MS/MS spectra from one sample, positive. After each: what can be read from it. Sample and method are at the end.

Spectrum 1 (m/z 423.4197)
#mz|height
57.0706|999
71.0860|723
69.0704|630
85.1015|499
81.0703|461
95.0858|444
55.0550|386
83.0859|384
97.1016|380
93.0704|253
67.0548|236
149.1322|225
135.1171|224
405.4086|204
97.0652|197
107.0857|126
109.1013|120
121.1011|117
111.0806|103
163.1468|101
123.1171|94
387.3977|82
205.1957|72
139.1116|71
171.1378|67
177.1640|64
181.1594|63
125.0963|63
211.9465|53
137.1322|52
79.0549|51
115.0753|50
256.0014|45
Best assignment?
Ion C28H55O2+, likely [M+H]+ of C28H54O2; structure open. Elutes at 10.0 min.
Peak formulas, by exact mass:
  405.4086: C28H53O+
  387.3977: C28H51+
  205.1957: C15H25+
  181.1594: C12H21O+
  177.1640: C13H21+
  171.1378: C10H19O2+
  149.1322: C11H17+
  139.1116: C9H15O+
  137.1322: C10H17+
  135.1171: C10H15+
  125.0963: C8H13O+
  123.1171: C9H15+
  121.1011: C9H13+
  115.0753: C6H11O2+
  111.0806: C7H11O+
  109.1013: C8H13+
  107.0857: C8H11+
  97.1016: C7H13+
  97.0652: C6H9O+
  95.0858: C7H11+
  93.0704: C7H9+
  85.1015: C6H13+
  83.0859: C6H11+
  81.0703: C6H9+
  79.0549: C6H7+
  71.0860: C5H11+
  69.0704: C5H9+
  67.0548: C5H7+
  57.0706: C4H9+
  55.0550: C4H7+

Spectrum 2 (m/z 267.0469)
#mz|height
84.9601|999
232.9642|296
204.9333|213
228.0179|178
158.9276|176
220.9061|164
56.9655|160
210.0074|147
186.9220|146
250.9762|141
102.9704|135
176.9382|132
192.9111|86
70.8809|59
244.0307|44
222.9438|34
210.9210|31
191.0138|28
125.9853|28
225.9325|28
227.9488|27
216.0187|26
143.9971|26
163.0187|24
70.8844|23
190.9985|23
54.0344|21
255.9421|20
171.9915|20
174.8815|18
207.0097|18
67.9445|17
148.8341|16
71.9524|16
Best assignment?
Reads as inorganic or metal-containing ion. Elutes at 4.7 min.

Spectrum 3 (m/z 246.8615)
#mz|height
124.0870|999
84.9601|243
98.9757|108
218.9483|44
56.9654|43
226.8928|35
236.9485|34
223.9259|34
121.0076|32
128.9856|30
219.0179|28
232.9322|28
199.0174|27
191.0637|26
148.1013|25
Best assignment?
Reads as inorganic or metal-containing ion. This scan alone may not settle the call. Elutes at 0.2 min.

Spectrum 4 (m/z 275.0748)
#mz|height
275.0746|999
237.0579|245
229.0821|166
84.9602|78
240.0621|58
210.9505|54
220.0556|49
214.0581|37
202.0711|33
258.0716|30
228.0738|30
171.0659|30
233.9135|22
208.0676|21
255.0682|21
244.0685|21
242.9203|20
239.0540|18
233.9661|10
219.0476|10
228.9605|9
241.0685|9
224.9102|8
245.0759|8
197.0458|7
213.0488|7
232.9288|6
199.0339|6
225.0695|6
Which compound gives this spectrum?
Likely calcium adduct ion: CaC9H19N2O3S+. Elutes at 3.4 min.

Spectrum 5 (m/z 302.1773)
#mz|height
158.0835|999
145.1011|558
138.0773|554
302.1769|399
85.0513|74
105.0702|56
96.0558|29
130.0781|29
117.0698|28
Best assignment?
Ion formula probably C16H21FN5+. Elutes at 4.9 min.
Peak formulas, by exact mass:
  302.1769: C16H21FN5+ precursor
  158.0835: C5H9FN5+
  145.1011: C11H13+
  138.0773: C5H8N5+
  105.0702: C8H9+
Possible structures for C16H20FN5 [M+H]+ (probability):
  Indaziflam, Cc1ccc2c(c1)C(Nc1nc(N)nc(C(C)F)n1)C(C)C2, p=31%
  not listed, p=69%

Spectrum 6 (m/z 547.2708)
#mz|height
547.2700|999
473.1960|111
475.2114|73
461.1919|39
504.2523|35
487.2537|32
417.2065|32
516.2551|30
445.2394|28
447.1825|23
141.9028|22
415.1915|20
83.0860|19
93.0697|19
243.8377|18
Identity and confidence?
Low-mass fragments fit 93.0697 C7H9+, 83.0860 C6H11+. Formula: undetermined. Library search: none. Elutes at 9.1 min.

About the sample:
MS platform: Q Exactive Plus
Sample metadata: extract: methanol/dichloromethane/ethyl acetate/acetonitrile 1:1:1:1; method: C18 reverse phase, positive mode, Q Exactive Plus; material: backyard soil; state: OK; setting: city: Norman
Project: Universtiy of Oklahoma USA soils 2019
Tags: soil, citizen science
